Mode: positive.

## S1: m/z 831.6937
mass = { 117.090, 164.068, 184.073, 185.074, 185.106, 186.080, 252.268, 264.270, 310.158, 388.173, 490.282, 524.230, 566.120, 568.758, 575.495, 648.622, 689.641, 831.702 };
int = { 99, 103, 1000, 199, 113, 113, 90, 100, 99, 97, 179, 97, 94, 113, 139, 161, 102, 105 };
ann = ["C6H13O2+", "", "", "", "", "", "C17H34N+", "", "", "", "", "", "", "", "", "", "", ""]
What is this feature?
A weak lead: SM 42:0;O4, C47H97N2O8P, [M+H-H2O]+. Observed at 7.0 min.

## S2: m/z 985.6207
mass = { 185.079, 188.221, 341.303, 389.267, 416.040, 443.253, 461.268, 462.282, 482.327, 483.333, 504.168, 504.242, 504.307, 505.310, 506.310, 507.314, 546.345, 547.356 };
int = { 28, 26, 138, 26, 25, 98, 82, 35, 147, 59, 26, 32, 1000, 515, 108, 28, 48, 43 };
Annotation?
Ion formula probably C46H96N2NaO14P2+. Observed at 7.3 min.

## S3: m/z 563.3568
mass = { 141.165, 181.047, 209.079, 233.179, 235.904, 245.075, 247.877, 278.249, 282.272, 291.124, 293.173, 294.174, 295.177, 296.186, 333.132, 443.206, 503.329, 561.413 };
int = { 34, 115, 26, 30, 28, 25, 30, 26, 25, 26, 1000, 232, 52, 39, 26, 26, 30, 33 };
ann = ["", "C7H10NaO4+", "", "", "", "", "", "", "", "", "", "", "", "", "", "", "", ""]
Identity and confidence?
The ion is C30H52NaO8+. This scan alone may not settle the call. Observed at 7.6 min.

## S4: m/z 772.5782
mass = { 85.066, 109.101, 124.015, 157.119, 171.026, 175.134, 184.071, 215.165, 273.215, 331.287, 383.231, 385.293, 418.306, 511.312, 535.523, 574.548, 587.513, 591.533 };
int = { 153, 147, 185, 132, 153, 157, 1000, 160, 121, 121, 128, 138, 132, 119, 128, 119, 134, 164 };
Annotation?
Fragments with one fitting formula: 109.101 C8H13+, 85.066 C5H9O+. Observed at 7.6 min.

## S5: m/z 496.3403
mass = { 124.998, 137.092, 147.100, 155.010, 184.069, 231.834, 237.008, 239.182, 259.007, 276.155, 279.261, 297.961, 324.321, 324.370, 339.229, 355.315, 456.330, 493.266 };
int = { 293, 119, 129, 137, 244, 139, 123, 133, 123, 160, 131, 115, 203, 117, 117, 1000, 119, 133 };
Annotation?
Ion formula probably C24H51NO7P+. This scan alone may not settle the call. Observed at 7.7 min.

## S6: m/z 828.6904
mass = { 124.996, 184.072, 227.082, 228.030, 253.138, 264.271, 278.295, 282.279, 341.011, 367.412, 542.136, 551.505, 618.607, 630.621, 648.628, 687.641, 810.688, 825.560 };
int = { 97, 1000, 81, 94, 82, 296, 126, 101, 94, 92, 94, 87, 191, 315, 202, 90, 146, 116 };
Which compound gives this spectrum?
Mass differences fit C6H12O6 to 648.628. Observed at 7.7 min.

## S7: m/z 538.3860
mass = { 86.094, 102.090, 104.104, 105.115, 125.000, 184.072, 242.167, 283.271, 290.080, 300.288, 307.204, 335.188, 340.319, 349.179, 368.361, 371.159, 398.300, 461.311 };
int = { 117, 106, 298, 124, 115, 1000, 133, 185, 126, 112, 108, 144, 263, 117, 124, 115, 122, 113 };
ann = ["", "C5H12NO+", "", "", "C2H6O4P+", "", "", "", "", "C18H38NO2+", "C15H32O4P+", "", "C21H42NO2+", "", "", "", "C19H45NO5P+", ""]
Best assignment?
Ion formula probably C27H57NO7P+. Observed at 7.8 min.

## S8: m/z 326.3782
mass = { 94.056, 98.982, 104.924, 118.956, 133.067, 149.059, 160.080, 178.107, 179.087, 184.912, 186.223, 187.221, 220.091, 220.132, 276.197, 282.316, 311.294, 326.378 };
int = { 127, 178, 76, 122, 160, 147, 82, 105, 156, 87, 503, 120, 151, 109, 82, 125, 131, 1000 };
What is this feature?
Ion formula probably C22H48N+. Observed at 7.8 min.

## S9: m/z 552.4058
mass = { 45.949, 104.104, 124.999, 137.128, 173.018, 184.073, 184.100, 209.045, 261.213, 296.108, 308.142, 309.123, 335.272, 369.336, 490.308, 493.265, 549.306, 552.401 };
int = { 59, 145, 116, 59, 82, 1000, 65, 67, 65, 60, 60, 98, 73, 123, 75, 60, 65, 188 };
ann = ["", "", "C2H6O4P+", "", "", "", "", "", "", "", "", "", "C18H40O3P+", "C23H45O3+", "", "", "", "precursor"]
Best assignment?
C28H59NO7P+; most likely C28H58NO7P as [M+H]+. No structure assigned. Likely class: Glycerophospholipids. Observed at 8.1 min.

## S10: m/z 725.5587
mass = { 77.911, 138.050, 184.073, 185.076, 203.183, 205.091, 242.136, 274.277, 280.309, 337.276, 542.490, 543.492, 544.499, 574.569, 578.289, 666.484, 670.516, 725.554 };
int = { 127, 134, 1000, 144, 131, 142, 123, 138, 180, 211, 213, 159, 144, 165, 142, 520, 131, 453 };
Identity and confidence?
Ion formula probably C41H78N2O6P+. Observed at 8.2 min.

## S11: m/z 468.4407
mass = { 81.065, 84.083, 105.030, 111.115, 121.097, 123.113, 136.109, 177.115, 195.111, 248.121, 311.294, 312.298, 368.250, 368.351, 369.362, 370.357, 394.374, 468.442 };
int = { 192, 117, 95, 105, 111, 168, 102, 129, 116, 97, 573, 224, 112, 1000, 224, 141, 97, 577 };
ann = ["", "", "", "C8H15+", "", "", "", "", "", "", "C20H39O2+", "", "", "C23H46NO2+", "", "", "", "precursor"]
Annotation?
Ion formula probably C29H58NO3+. Observed at 8.4 min.
Chance of each structure for C29H57NO3 [M+H]+: CCCCCCCCCCCCCCCCCC(=O)OCCN1C(C)(C)CC(O)CC1(C)C 13% | not listed 87%

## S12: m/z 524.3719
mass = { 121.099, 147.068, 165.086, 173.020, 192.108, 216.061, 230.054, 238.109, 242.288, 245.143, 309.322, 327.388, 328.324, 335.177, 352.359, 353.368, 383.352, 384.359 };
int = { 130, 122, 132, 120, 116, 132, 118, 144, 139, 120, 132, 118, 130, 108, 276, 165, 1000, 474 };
ann = ["", "", "", "C3H10O6P+", "", "C5H15NO6P+", "", "", "", "", "", "", "", "", "C23H46NO+", "", "C24H47O3+", ""]
What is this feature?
Ion formula probably C26H55NO7P+. Likely class: Glycerophospholipids. Observed at 8.5 min.

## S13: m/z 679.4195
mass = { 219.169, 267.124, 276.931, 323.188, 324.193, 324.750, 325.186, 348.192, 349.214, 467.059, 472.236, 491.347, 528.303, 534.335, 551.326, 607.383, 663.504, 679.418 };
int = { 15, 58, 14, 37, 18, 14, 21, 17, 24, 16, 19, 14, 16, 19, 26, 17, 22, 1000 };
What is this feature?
Ion formula probably C39H60NaO8+. Another ion of the same compound would help confirm this. Observed at 8.5 min.

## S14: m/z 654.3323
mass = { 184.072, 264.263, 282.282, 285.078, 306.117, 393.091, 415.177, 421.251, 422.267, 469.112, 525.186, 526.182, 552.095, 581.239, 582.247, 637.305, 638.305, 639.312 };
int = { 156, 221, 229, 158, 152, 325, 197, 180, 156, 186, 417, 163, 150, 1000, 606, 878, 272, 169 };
ann = ["", "", "", "C13H19O3P2+", "", "", "", "", "", "C21H27O8P2+", "", "", "", "C29H43O8P2+ (loss of C4H11N)", "", "C33H51O8P2+ (loss of NH3)", "", ""]
Which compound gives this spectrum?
Ion formula probably C33H54NO8P2+. This spectrum alone may not be enough to confirm it. Observed at 8.7 min.
Chance of each structure for C33H50O8P2 [M+NH4]+: CC(C)(C)c1ccc(OP2(=O)OCC3(CO2)COP(=O)(Oc2ccc(C(C)(C)C)cc2C(C)(C)C)OC3)c(C(C)(C)C)c1 34% | not listed 66%

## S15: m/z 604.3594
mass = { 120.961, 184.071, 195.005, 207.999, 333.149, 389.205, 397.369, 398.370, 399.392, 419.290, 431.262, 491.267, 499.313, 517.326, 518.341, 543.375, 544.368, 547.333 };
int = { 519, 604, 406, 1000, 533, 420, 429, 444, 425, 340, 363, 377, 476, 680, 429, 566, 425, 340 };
ann = ["", "", "", "", "", "", "C25H49O3+", "", "", "", "", "", "", "", "", "", "", ""]
Best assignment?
A weak lead: LPS 22:0, C28H56NO9P, [M+Na]+. Another ion of the same compound would help confirm this. Observed at 8.8 min.

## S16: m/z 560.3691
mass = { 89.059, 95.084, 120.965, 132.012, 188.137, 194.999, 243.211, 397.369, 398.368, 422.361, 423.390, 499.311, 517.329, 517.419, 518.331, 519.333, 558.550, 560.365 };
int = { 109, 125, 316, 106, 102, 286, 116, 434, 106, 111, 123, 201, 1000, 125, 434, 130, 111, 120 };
ann = ["", "C7H11+", "", "", "", "", "C18H27+", "C25H49O3+", "", "", "", "C25H49NaO6P+ (loss of C2H7NO)", "C25H51NaO7P+ (loss of C2H5N)", "", "", "", "", "precursor"]
What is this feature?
A weak lead: LPE 22:0, C27H56NO7P, [M+Na]+. Observed at 8.9 min.

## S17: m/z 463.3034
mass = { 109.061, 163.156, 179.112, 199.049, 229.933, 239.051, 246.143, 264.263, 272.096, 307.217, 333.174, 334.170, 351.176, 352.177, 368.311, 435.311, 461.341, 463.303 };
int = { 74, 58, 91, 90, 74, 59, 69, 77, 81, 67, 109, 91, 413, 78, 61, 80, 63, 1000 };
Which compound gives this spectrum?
Ion formula probably C26H40N4NaO2+. Another ion of the same compound would help confirm this. Observed at 8.9 min.

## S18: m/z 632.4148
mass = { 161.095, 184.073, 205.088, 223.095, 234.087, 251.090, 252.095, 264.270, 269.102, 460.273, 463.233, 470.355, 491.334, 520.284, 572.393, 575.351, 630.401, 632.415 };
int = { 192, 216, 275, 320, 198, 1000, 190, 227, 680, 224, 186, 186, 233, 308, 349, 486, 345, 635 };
ann = ["C11H13O+", "", "", "C12H15O4+", "", "C13H15O5+", "", "C18H34N+", "C13H17O6+", "", "C25H35O8+", "", "C29H47O6+", "", "C34H54NO6+ (loss of C2H4O2)", "", "", "precursor"]
Identity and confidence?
Ion formula probably C36H58NO8+. This scan alone may not settle the call. Observed at 9.0 min.

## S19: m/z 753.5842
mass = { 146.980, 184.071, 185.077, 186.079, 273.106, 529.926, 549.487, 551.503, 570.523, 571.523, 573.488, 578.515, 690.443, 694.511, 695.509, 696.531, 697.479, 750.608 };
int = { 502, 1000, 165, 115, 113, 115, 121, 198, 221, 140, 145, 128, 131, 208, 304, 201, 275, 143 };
ann = ["", "", "", "", "", "", "", "", "C38H68NO2+", "", "", "", "", "C40H73NO6P+ (loss of C3H9N)", "C39H72N2O6P+ (loss of C4H10)", "C40H75NO6P+ (loss of C3H7N)", "", ""]
Identity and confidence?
Ion formula probably C43H82N2O6P+. This scan alone may not settle the call. Observed at 9.2 min.

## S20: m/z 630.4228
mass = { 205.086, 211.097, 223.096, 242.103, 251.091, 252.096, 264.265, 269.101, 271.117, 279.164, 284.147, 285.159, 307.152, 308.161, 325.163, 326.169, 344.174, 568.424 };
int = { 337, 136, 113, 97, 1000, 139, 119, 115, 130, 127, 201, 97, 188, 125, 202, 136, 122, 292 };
ann = ["C12H13O3+", "C11H15O4+", "C12H15O4+", "C11H16NO5+", "C13H15O5+", "", "C18H34N+", "C13H17O6+", "C13H19O6+", "", "C14H22NO5+", "", "C17H23O5+", "", "C17H25O6+", "", "", "C32H58NO7+ (loss of CH2O3)"]
Best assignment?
Ion formula probably C33H60NO10+. This scan alone may not settle the call. Observed at 9.3 min.

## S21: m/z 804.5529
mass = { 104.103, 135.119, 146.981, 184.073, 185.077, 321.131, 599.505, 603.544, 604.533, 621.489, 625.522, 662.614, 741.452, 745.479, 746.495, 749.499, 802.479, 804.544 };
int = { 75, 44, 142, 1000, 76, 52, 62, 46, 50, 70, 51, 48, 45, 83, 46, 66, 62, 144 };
ann = ["", "", "", "", "", "", "", "", "", "C41H65O4+", "C41H69O4+", "", "", "C43H70O8P+ (loss of C3H9N)", "", "", "", "precursor"]
What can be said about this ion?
C46H79NO8P+; most likely C46H78NO8P as [M+H]+. No structure assigned. Likely class: Glycerophospholipids. Observed at 9.3 min.

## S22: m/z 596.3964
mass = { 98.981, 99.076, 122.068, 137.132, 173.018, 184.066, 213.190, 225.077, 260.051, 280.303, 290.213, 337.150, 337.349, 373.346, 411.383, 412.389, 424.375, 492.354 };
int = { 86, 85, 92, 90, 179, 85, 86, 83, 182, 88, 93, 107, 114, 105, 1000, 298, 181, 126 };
ann = ["", "", "", "C10H17+", "", "", "", "C11H13O5+", "C6H15NO8P+", "", "", "", "", "C26H45O+", "C26H51O3+", "", "C26H50NO3+", ""]
Annotation?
Probably LPS 23:0, C29H58NO9P, as [M+H]+. This scan alone may not settle the call. Observed at 9.3 min.

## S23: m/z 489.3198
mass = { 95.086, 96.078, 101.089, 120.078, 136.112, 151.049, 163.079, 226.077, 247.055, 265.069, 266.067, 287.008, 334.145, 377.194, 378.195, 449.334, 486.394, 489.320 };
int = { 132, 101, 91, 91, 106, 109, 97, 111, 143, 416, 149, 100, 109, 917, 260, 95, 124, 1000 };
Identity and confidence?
Ion formula probably C27H46NaO6+. Another ion of the same compound would help confirm this. Observed at 9.3 min.

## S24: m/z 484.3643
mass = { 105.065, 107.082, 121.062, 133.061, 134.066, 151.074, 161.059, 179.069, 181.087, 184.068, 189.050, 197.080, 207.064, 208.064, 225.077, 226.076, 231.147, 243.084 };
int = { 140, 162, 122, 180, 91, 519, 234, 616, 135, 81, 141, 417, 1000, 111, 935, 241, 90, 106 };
ann = ["", "", "", "", "", "C9H11O2+", "C10H9O2+", "C10H11O3+", "C10H13O3+", "", "", "C10H13O4+", "C11H11O4+", "", "C11H13O5+", "", "", "C11H15O6+"]
Annotation?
C27H50NO6+; most likely C27H46O6 as [M+NH4]+. No structure assigned. Observed at 9.3 min.

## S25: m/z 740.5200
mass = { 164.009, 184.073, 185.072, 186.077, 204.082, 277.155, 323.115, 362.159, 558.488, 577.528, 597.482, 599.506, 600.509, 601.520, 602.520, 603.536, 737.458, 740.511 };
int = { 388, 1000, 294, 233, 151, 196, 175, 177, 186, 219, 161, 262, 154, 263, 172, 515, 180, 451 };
ann = ["C4H7NO4P+", "", "", "", "", "C13H26O4P+", "", "", "C36H64NO3+", "", "", "C39H67O4+", "C35H71NO4P+", "C39H69O4+", "", "C39H71O4+", "", ""]
Best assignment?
Ion formula probably C41H75NO8P+. Likely class: Glycerophospholipids. Observed at 9.6 min.

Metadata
Source given for the study: Homo sapiens
MS platform: maXis
Preparation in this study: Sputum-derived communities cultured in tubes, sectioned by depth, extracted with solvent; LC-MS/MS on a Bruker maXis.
Treatment: untreated
Material: sputum culture section
Dataset: 3D WinCF Tubes
MassIVE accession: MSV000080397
